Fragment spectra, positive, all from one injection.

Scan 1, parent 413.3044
++++ [>50%]: 182.117 307.201 395.294 [C27H39O2+ (loss of H2O)] 413.304 [C27H41O3+ precursor]. +++ [15-50%]: 81.070 [C6H9+] 109.101 [C8H13+] 122.096 145.101 [C11H13+] 157.101 [C12H13+] 159.117 [C12H15+] 247.181 251.179 [C19H23+] 377.284 [C27H37O+ (loss of 2 H2O)]. ++ [4-15%]: 69.070 [C5H9+] 83.086 [C6H11+] 95.086 [C7H11+] 105.070 [C8H9+] 107.049 [C7H7O+] 107.086 [C8H11+] 119.085 [C9H11+] 121.101 [C9H13+] 133.101 [C10H13+] 143.085 [C11H11+] 164.107 171.117 [C13H15+] 173.132 [C13H17+] 183.119 197.132 [C15H17+] 209.133 [C16H17+] 223.148 [C17H19+] 249.164 267.175 [C19H23O+] 269.189 288.122 297.222 [C21H29O+] 396.299.
What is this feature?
Likely formula C27H44O5 ([M+H-2H2O]+, ion C27H41O3+). RT 3.4 min.

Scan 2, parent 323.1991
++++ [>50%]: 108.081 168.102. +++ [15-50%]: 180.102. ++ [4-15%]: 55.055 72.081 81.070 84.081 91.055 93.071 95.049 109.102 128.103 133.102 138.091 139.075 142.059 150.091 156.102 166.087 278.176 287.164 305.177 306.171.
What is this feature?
By mass alone: 133.102 C10H13+, 108.081 C7H10N+, 95.049 C6H7O+, 81.070 C6H9+, 72.081 C4H10N+. RT 3.4 min.

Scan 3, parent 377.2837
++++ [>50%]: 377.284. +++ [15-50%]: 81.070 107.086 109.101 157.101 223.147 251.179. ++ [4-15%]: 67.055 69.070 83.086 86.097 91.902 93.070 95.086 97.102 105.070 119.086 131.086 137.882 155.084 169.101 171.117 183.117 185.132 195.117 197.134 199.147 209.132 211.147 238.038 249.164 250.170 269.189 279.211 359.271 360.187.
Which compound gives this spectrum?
By mass alone: 171.117 C13H15+, 131.086 C10H11+, 119.086 C9H11+, 109.101 C8H13+, 107.086 C8H11+, 105.070 C8H9+, 95.086 C7H11+, 93.070 C7H9+, 86.097 C5H12N+, 83.086 C6H11+, 81.070 C6H9+, 69.070 C5H9+. Often a marker: 86.097 (leucine or isoleucine immonium); isomers are possible. RT 3.4 min.

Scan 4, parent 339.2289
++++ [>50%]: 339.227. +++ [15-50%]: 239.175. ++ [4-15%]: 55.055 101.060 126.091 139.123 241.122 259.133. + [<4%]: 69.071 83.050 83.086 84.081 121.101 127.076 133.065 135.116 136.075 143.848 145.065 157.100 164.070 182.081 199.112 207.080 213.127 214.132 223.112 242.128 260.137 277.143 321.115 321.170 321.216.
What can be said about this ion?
By mass alone: 139.123 C8H15N2+, 126.091 C7H12NO+, 121.101 C9H13+, 101.060 C5H9O2+, 84.081 C5H10N+, 83.086 C6H11+, 83.050 C5H7O+. RT 3.4 min.

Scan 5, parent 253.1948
++++ [>50%]: 253.195 [C19H25+ precursor]. +++ [15-50%]: 81.070 [C6H9+] 197.132 [C15H17+ (loss of C4H8)]. ++ [4-15%]: 95.086 [C7H11+] 105.070 [C8H9+] 107.086 [C8H11+] 109.065 109.101 [C8H13+] 119.086 [C9H11+] 131.086 [C10H11+] 133.065 143.085 [C11H11+] 145.101 [C11H13+] 157.101 [C12H13+ (loss of C7H12)] 159.116 [C12H15+ (loss of C7H10)] 169.101 [C13H13+ (loss of C6H12)] 171.117 [C13H15+ (loss of C6H10)] 173.132 [C13H17+ (loss of C6H8)] 183.117 [C14H15+ (loss of C5H10)] 199.148 [C15H19+ (loss of C4H6)] 207.137 211.147 [C16H19+ (loss of C3H6)] 235.132. + [<4%]: 55.055 [C4H7+] 56.966 82.877 83.086 [C6H11+] 91.055 [C7H7+] 93.070 [C7H9+] 155.085 [C12H11+ (loss of C7H14)] 235.168 240.106.
Best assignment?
Likely formula C19H28O2 ([M+H-2H2O]+, ion C19H25+). RT 3.5 min.
Ranked candidates: 0.20 Dehydroepiandrosterone, CC12CCC3C(CC=C4CC(O)CCC43C)C1CCC2=O as [M+H-2H2O]+ | 0.04 C#CC1C(=C(C)C)CCC2CC(C(=C)C)CC(=O)C21C as [M+H-H2O]+ | 0.04 C=CC1(C)CCC2C(=CCC3C(=C)C(=O)CCC32C)C1 as [M+H-H2O]+ | 0.72 other

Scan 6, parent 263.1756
++++ [>50%]: 96.081 [C6H10N+] 138.091 [C8H12NO+]. +++ [15-50%]: 83.086 [C6H11+] 126.091 [C7H12NO+] 203.107 [C13H15O2+ (loss of C2H8N2)] 221.165 [C13H21N2O+ (loss of C2H2O)] 263.176 [C15H23N2O2+ precursor]. ++ [4-15%]: 55.055 [C4H7+] 56.966 70.066 [C4H8N+] 93.071 [C7H9+] 95.086 [C7H11+] 97.084 105.070 [C8H9+] 107.086 [C8H11+] 120.081 [C8H10N+] 121.101 [C9H13+] 147.117 [C11H15+] 175.112 [C12H15O+ (loss of C3H8N2O)] 217.122 [C14H17O2+ (loss of CH6N2)] 227.106 245.116 245.154. + [<4%]: 81.070 109.102 133.101 135.117 139.094 159.117 171.117 175.076 199.111 217.159 227.144 232.126 246.120.
What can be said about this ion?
Ion formula probably C15H23N2O2+. RT 3.5 min.

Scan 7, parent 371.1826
++++ [>50%]: 353.174 [C20H26NaO4+ (loss of H2O)] 353.246. +++ [15-50%]: 81.070 [C6H9+] 95.086 [C7H11+] 101.060 [C5H9O2+] 107.086 [C8H11+] 129.070 [C10H9+] 157.101 [C12H13+] 225.163 [C17H21+] 252.184 317.225 335.239. ++ [4-15%]: 79.055 [C6H7+] 99.080 [C6H11O+] 172.971 273.185 [C18H25O2+ (loss of C2H3NaO3)].
Best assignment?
Ion formula probably C20H28NaO5+. RT 3.5 min.

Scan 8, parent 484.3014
++++ [>50%]: 110.072 [C5H8N3+] 484.303 [C24H42N3O7+ precursor]. +++ [15-50%]: 156.077 [C6H10N3O2+] 438.297 [C23H40N3O5+ (loss of CH2O2)]. ++ [4-15%]: 86.097 [C5H12N+] 87.954 95.061 [C5H7N2+] 140.069 151.111 [C10H15O+] 428.126 430.319 466.290 [C24H40N3O6+ (loss of H2O)].
What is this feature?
Likely formula C24H41N3O7 ([M+H]+, ion C24H42N3O7+). RT 3.5 min.
Ranked candidates for C24H41N3O7 [M+H]+: 0.11 CC(CCCCCCCCCC(=O)NC(Cc1cnc[nH]1)C(=O)O)OC1OC(C)C(O)CC1O (in silico) | 0.89 other

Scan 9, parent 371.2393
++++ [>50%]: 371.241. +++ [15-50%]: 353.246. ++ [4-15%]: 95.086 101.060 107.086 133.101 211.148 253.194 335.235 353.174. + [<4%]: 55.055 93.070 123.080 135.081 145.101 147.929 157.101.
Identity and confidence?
By mass alone: 157.101 C12H13+, 145.101 C11H13+, 133.101 C10H13+, 107.086 C8H11+, 101.060 C5H9O2+, 95.086 C7H11+, 93.070 C7H9+, 55.055 C4H7+. RT 3.5 min.

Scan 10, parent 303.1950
++++ [>50%]: 180.102 303.195 [C19H27O3+ precursor]. +++ [15-50%]: 95.086 [C7H11+] 107.086 [C8H11+] 119.086 [C9H11+] 133.101 [C10H13+] 145.101 [C11H13+] 147.117 [C11H15+] 227.179 [C17H23+ (loss of C2H4O3)] 228.187 [C17H24+•] 239.179 [C18H23+ (loss of CH2O2 + H2O)] 257.189 285.184 [C19H25O2+ (loss of H2O)]. ++ [4-15%]: 81.070 [C6H9+] 93.070 [C7H9+] 105.070 [C8H9+] 109.101 [C8H13+] 111.081 [C7H11O+] 121.101 [C9H13+] 124.076 125.096 [C8H13O+] 131.085 [C10H11+] 139.075 [C8H11O2+] 148.076 157.101 [C12H13+] 159.117 [C12H15+] 169.101 [C13H13+] 171.117 [C13H15+] 173.133 [C13H17+] 183.117 [C14H15+] 197.132 199.148 [C15H19+] 211.148 [C16H19+ (loss of C3H8O3)] 213.163 [C16H21+ (loss of C3H6O3)] 229.194 267.173.
What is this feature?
Composition C19H27O3+; not identified further. RT 3.5 min.

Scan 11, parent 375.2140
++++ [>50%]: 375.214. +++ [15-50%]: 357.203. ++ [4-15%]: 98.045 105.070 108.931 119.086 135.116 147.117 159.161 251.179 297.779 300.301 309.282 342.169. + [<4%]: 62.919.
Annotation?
Likely formula C20H32O5 ([M+Na]+, ion C20H32NaO5+). RT 3.5 min.

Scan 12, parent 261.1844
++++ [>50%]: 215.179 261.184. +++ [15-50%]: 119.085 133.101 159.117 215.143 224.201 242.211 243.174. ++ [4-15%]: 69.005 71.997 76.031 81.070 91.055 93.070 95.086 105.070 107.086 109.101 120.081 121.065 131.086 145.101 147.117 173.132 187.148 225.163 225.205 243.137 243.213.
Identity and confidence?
Losses from the precursor: H2O to 243.174, CH2O2 to 215.179, C2H6O to 215.143. By mass alone: 173.132 C13H17+, 159.117 C12H15+, 147.117 C11H15+, 145.101 C11H13+, 133.101 C10H13+, 131.086 C10H11+, 121.065 C8H9O+, 119.085 C9H11+, 109.101 C8H13+, 107.086 C8H11+, 105.070 C8H9+, 95.086 C7H11+, 93.070 C7H9+, 91.055 C7H7+, 81.070 C6H9+. RT 3.6 min.

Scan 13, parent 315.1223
++++ [>50%]: 133.065 [C9H9O+]. +++ [15-50%]: 297.112 [C18H17O4+ (loss of H2O)]. ++ [4-15%]: 105.070 [C8H9+] 107.049 [C7H7O+] 123.044 [C7H7O2+] 134.068 145.065 [C10H9O+] 147.080 [C10H11O+] 149.060 [C9H9O2+] 165.055 [C9H9O3+] 279.101 [C18H15O3+ (loss of 2 H2O)] 315.122 [C18H19O5+ precursor]. + [<4%]: 121.065 251.107 261.090 269.190.
Best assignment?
Tentatively 6-Hydroxyenterolactone, O=C1OCC(Cc2cccc(O)c2)C1Cc1cc(O)ccc1O or a related isomer (C18H18O5, [M+H]+). RT 3.6 min.
Ranked candidates for C18H18O5 [M+H]+: 0.26 5-Hydroxyenterolactone, O=C1OCC(Cc2cccc(O)c2)C1Cc1cc(O)cc(O)c1 | 0.10 4'-Hydroxyenterolactone, O=C1OCC(Cc2ccc(O)c(O)c2)C1Cc1cccc(O)c1 | 0.08 4-Hydroxyenterolactone, O=C1OCC(Cc2cccc(O)c2)C1Cc1ccc(O)c(O)c1 | 0.04 6'-Hydroxyenterolactone, O=C1OCC(Cc2cc(O)ccc2O)C1Cc1cccc(O)c1 | 0.04 6-Hydroxyenterolactone, O=C1OCC(Cc2cccc(O)c2)C1Cc1cc(O)ccc1O | 0.48 other

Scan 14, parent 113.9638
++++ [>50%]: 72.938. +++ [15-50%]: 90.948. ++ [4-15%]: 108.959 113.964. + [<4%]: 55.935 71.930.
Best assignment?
Probably not a sample metabolite as such: iron adduct ion, FeC2H4NO+. RT 3.6 min.

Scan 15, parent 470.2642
++++ [>50%]: 345.180 [C19H25N2O4+] 470.264 [C26H36N3O5+ precursor]. +++ [15-50%]: 166.086 [C9H12NO2+]. ++ [4-15%]: 55.055 [C4H7+] 83.086 [C6H11+] 126.091 [C7H12NO+] 152.070 [C8H10NO2+] 178.086 [C10H12NO2+] 180.102 [C10H14NO2+] 285.159 [C17H21N2O2+] 345.145 [C18H21N2O5+] 346.183. + [<4%]: 124.076 301.155.
Annotation?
Ion formula probably C26H36N3O5+. May be an in-source fragment. RT 3.6 min.

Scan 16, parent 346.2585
++++ [>50%]: 60.045. +++ [15-50%]: 130.123 173.117 [C9H17O3+]. ++ [4-15%]: 97.102 [C7H13+] 99.081 [C6H11O+] 107.086 [C8H11+] 109.101 [C8H13+] 119.086 [C9H11+] 142.123 155.106 [C9H15O2+] 160.133 [C8H18NO2+] 196.133 201.127 211.133 214.143 293.209 301.181 328.248 [C18H34NO4+ (loss of H2O)] 329.210 346.257 [C18H36NO5+ precursor]. + [<4%]: 67.055 67.886 71.086 83.086 121.101 125.096 133.064 139.111 147.117 154.122 211.115.
Best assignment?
Ion formula probably C18H36NO5+. This spectrum alone may not be enough to confirm it. RT 3.6 min.

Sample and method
Source: Rattus norvegicus
Mass spectrometer: Q Exactive
Preparation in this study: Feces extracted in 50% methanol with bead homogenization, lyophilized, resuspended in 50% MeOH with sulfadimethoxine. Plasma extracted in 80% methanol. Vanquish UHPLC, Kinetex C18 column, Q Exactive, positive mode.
Time: time point 2
Latitude and longitude as deposited: 42.06 N, 87.67 W
Material: feces
Treatment: control diet
Method: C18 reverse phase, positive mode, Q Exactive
Strain: Sprague Dawley
Extract: methanol-water methanol-water (1:1)
Project: ONR Primary - Stool and Plasma
